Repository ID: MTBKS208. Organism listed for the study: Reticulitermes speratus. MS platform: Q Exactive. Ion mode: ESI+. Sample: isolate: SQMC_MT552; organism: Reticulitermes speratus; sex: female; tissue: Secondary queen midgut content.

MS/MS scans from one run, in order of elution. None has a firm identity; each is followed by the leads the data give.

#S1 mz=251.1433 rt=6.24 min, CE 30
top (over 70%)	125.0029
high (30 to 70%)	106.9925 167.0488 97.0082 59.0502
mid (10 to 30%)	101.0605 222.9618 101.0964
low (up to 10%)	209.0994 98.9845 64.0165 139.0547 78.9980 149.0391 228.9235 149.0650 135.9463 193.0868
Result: Not annotated. The spectrum may be mixed.

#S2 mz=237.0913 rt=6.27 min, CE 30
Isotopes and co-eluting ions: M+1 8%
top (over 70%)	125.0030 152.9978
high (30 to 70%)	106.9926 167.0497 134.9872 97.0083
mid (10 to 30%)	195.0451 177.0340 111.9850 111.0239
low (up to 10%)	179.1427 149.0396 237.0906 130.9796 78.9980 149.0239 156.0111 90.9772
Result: Losses from the precursor: C3H6 to 195.0451.

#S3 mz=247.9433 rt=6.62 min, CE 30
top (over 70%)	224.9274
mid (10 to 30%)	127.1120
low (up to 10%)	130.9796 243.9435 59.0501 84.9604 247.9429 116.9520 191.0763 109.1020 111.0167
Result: Likely inorganic or metal-containing ion. Estimated probability 0.80.

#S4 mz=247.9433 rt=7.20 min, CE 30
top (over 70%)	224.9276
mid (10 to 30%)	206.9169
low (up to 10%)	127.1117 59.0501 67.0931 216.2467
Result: Likely inorganic or metal-containing ion. Estimated probability 0.80.

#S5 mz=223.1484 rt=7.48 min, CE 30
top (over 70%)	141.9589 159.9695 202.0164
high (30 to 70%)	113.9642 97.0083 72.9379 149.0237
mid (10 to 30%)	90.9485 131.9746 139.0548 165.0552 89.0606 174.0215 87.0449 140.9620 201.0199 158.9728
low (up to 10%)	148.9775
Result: Unassigned.

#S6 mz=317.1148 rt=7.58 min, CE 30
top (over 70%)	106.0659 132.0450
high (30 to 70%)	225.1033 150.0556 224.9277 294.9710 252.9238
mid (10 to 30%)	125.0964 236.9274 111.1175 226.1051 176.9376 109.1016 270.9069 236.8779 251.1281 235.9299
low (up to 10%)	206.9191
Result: Ion formula C16H22KO4+; adduct and structure open. Another ion of the same compound would help confirm this. Much of the strong signal is not assigned to this ion. The spectrum may be mixed.

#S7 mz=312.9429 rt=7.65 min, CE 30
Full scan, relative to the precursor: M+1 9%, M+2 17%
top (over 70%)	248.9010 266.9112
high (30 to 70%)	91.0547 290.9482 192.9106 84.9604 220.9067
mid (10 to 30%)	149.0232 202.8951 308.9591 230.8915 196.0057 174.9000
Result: Likely inorganic or metal-containing ion. Estimated probability 0.80.

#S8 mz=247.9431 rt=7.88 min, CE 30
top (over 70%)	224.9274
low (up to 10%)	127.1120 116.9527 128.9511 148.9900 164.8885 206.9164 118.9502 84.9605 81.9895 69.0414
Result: Likely inorganic or metal-containing ion. Estimated probability 0.80.

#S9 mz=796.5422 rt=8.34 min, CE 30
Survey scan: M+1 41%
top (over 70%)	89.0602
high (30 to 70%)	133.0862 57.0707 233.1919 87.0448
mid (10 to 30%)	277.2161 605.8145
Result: C40H78NO14+; most likely C40H74O14 as [M+NH4]+. No structure assigned. Estimated probability 0.88.
Possible structures for C40H74O14 [M+NH4]+ (probability): 0.49 Triton X-100.13, CC(C)(C)CC(C)(C)c1ccc(OCCOCCOCCOCCOCCOCCOCCOCCOCCOCCOCCOCCOCCO)cc1; 0.20 CCCCCCCCc1ccc(OCCOCCOCCOCCOCCOCCOCCOCCOCCOCCOCCOCCOCCO)cc1; 0.31 none of these
Peaks: 277.2161: C18H29O2+; 133.0862: C6H13O3+; 89.0602: C4H9O2+; 87.0448: C4H7O2+; 57.0707: C4H9+

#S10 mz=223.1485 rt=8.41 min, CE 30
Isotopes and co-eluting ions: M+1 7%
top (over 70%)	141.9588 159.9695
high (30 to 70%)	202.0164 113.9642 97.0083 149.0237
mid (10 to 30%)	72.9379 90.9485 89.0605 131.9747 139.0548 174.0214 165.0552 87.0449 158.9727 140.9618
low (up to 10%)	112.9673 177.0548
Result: No annotation.

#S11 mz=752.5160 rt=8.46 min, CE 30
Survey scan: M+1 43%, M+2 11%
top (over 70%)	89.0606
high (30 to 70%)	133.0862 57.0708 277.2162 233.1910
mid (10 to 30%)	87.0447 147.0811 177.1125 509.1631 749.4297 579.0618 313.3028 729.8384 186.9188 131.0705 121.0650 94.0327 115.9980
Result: [M+NH4]+ of C38H70O13, probably CC(C)(C)CC(C)(C)c1ccc(OCCOCCOCCOCCOCCOCCOCCOCCOCCOCCOCCOCCO)cc1. Estimated probability 0.73.
Possible structures for C38H70O13 [M+NH4]+ (probability): 0.73 CC(C)(C)CC(C)(C)c1ccc(OCCOCCOCCOCCOCCOCCOCCOCCOCCOCCOCCOCCO)cc1; 0.04 CCCCCCCCc1ccc(OCCOCCOCCOCCOCCOCCOCCOCCOCCOCCOCCOCCO)cc1; 0.23 none of these
Peaks: 277.2162: C18H29O2+; 233.1910: C16H25O+; 177.1125: C8H17O4+; 147.0811: C10H11O+; 133.0862: C6H13O3+; 131.0705: C6H11O3+; 121.0650: C8H9O+; 89.0606: C4H9O2+; 87.0447: C4H7O2+; 57.0708: C4H9+

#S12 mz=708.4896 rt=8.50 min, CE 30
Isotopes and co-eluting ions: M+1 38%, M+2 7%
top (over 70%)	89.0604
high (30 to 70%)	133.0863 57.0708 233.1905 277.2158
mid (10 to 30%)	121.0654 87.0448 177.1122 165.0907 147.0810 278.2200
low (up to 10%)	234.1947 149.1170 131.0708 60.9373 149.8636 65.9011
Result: [M+NH4]+ of C36H66O12, probably Octoxynol-11, CC(C)(C)CC(C)(C)c1ccc(OCCOCCOCCOCCOCCOCCOCCOCCOCCOCCOCCO)cc1. Estimated probability 0.75.
Possible structures for C36H66O12 [M+NH4]+ (probability): 0.75 Octoxynol-11, CC(C)(C)CC(C)(C)c1ccc(OCCOCCOCCOCCOCCOCCOCCOCCOCCOCCOCCO)cc1; 0.03 CCCCCCCCc1ccc(OCCOCCOCCOCCOCCOCCOCCOCCOCCOCCOCCO)cc1; 0.22 none of these
Peaks: 233.1905: C16H25O+; 177.1122: C8H17O4+; 165.0907: C10H13O2+; 149.1170: C7H17O3+; 147.0810: C10H11O+; 133.0863: C6H13O3+; 131.0708: C6H11O3+; 121.0654: C8H9O+; 89.0604: C4H9O2+; 87.0448: C4H7O2+; 57.0708: C4H9+

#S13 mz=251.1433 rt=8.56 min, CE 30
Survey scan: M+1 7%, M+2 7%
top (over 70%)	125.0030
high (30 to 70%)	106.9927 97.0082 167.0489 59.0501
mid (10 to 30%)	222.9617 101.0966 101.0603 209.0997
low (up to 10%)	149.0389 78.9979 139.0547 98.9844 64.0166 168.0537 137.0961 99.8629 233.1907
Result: Unknown.

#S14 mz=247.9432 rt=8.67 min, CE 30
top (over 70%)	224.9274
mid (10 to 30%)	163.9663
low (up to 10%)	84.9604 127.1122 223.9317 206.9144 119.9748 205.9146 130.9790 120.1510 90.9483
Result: Likely inorganic or metal-containing ion. Estimated probability 0.80.

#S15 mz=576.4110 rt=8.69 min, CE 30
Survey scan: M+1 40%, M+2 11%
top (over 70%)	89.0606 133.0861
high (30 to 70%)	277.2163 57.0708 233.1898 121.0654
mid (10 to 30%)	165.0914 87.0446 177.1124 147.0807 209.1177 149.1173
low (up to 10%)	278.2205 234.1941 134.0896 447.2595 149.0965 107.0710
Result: [M+NH4]+ of C30H54O9, probably Anapoe-X-114, CC(C)(C)CC(C)(C)c1ccc(OCCOCCOCCOCCOCCOCCOCCOCCO)cc1. Estimated probability 0.71.
Possible structures for C30H54O9 [M+NH4]+ (probability): 0.71 Anapoe-X-114, CC(C)(C)CC(C)(C)c1ccc(OCCOCCOCCOCCOCCOCCOCCOCCO)cc1; 0.29 none of these
Peaks: 447.2595: C22H39O9+; 277.2163: C18H29O2+; 233.1898: C16H25O+; 209.1177: C12H17O3+; 177.1124: C8H17O4+; 165.0914: C10H13O2+; 149.1173: C7H17O3+; 149.0965: C10H13O+; 147.0807: C10H11O+; 133.0861: C6H13O3+; 121.0654: C8H9O+; 107.0710: C4H11O3+; 89.0606: C4H9O2+; 87.0446: C4H7O2+; 57.0708: C4H9+

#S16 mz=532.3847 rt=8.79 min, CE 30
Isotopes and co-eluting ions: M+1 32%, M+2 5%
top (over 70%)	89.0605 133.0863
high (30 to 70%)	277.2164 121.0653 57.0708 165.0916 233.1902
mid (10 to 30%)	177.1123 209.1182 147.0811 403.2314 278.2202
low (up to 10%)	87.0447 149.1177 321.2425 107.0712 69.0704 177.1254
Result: Tentatively CC(C)(C)CC(C)(C)c1ccc(OCCOCCOCCOCCOCCOCCOCCO)cc1 (C28H50O8, [M+NH4]+). Estimated probability 0.70.
Possible structures for C28H50O8 [M+NH4]+ (probability): 0.70 CC(C)(C)CC(C)(C)c1ccc(OCCOCCOCCOCCOCCOCCOCCO)cc1; 0.30 none of these
Peaks: 277.2164: C18H29O2+; 233.1902: C16H25O+; 209.1182: C12H17O3+; 165.0916: C10H13O2+; 149.1177: C7H17O3+; 147.0811: C10H11O+; 121.0653: C8H9O+; 107.0712: C4H11O3+; 87.0447: C4H7O2+; 69.0704: C5H9+; 57.0708: C4H9+

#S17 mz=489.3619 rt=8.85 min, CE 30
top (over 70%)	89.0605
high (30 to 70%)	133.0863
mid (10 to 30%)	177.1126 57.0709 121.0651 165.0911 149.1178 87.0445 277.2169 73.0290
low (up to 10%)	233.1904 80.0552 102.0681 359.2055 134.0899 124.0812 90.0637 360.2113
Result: [M+NH4]+ of C26H46O7, probably CC(C)(C)CC(C)(C)c1ccc(OCCOCCOCCOCCOCCOCCO)cc1. Class: Benzene and substituted derivatives. What was isolated is the M+1 isotope of that ion. Estimated probability 0.73. The spectrum may be mixed.

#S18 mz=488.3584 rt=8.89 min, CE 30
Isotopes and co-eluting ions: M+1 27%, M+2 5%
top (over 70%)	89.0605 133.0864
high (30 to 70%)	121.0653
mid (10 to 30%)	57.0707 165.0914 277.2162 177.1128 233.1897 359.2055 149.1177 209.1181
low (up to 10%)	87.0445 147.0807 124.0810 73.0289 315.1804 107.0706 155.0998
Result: [M+NH4]+ of C26H46O7, probably CC(C)(C)CC(C)(C)c1ccc(OCCOCCOCCOCCOCCOCCO)cc1. Estimated probability 0.76.
Possible structures for C26H46O7 [M+NH4]+ (probability): 0.76 CC(C)(C)CC(C)(C)c1ccc(OCCOCCOCCOCCOCCOCCO)cc1; 0.24 none of these
Peaks: 315.1804: C16H27O6+; 233.1897: C16H25O+; 209.1181: C12H17O3+; 165.0914: C10H13O2+; 149.1177: C7H17O3+; 147.0807: C10H11O+; 121.0653: C8H9O+; 107.0706: C4H11O3+; 87.0445: C4H7O2+; 73.0289: C3H5O2+; 57.0707: C4H9+

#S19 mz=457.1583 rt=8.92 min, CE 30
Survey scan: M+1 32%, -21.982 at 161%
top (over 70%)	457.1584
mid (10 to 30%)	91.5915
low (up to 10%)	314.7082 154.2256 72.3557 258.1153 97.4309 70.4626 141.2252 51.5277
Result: Ion formula C21H26N2NaO8+; adduct and structure open. Another ion of the same compound would help confirm this.

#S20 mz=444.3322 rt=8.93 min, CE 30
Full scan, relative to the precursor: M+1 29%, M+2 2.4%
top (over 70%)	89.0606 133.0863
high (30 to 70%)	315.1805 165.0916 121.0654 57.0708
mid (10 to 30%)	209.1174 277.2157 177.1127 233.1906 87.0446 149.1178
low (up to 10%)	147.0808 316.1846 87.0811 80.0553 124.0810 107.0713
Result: [M+NH4]+ of C24H42O6, probably CC(C)(C)CC(C)(C)c1ccc(OCCOCCOCCOCCOCCO)cc1. Estimated probability 0.74.
Possible structures for C24H42O6 [M+NH4]+ (probability): 0.74 CC(C)(C)CC(C)(C)c1ccc(OCCOCCOCCOCCOCCO)cc1; 0.26 none of these
Peaks: 315.1805: C16H27O6+; 233.1906: C16H25O+; 209.1174: C12H17O3+; 165.0916: C10H13O2+; 149.1178: C7H17O3+; 147.0808: C10H11O+; 121.0654: C8H9O+; 107.0713: C4H11O3+; 87.0811: C5H11O+; 87.0446: C4H7O2+; 57.0708: C4H9+

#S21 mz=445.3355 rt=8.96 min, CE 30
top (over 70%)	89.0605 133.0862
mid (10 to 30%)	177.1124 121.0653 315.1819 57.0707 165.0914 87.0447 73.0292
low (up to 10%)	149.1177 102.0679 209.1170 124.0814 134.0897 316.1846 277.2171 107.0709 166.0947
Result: [M+NH4]+ of C24H42O6, probably CC(C)(C)CC(C)(C)c1ccc(OCCOCCOCCOCCOCCO)cc1. What was isolated is the M+1 isotope of that ion. Estimated probability 0.72. The spectrum may be mixed.

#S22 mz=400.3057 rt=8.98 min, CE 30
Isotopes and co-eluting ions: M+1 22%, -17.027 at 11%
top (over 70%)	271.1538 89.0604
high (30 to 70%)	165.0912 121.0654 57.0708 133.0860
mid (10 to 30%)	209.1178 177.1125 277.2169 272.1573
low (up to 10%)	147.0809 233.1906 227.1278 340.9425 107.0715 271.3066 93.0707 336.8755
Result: Ion formula C22H42NO5+; adduct and structure open. Estimated probability 1.00.
Peaks: 227.1278: C12H19O4+; 209.1178: C12H17O3+; 165.0912: C10H13O2+; 147.0809: C10H11O+; 121.0654: C8H9O+; 107.0715: C4H11O3+; 93.0707: C7H9+; 57.0708: C4H9+

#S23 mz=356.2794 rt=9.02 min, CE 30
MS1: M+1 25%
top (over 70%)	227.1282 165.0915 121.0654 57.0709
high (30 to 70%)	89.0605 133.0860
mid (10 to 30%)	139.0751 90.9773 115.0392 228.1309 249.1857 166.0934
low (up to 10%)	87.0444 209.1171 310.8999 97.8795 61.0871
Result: [M+NH4]+ of C20H34O4, probably CC(C)(C)CC(C)(C)c1ccc(OCCOCCOCCO)cc1. Estimated probability 0.71.
Possible structures for C20H34O4 [M+NH4]+ (probability): 0.71 CC(C)(C)CC(C)(C)c1ccc(OCCOCCOCCO)cc1; 0.29 none of these
Peaks: 227.1282: C12H19O4+; 165.0915: C10H13O2+; 139.0751: C8H11O2+; 121.0654: C8H9O+; 115.0392: C5H7O3+; 87.0444: C4H7O2+; 57.0709: C4H9+

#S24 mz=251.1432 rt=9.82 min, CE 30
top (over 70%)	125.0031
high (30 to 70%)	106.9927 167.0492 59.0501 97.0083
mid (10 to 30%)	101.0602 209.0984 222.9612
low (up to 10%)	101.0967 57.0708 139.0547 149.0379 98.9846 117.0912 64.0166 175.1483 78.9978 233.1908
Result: Not annotated. The spectrum may be mixed.

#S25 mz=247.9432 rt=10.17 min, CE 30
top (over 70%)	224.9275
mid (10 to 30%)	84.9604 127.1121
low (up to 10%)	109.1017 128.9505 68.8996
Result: Likely inorganic or metal-containing ion. Estimated probability 0.80.
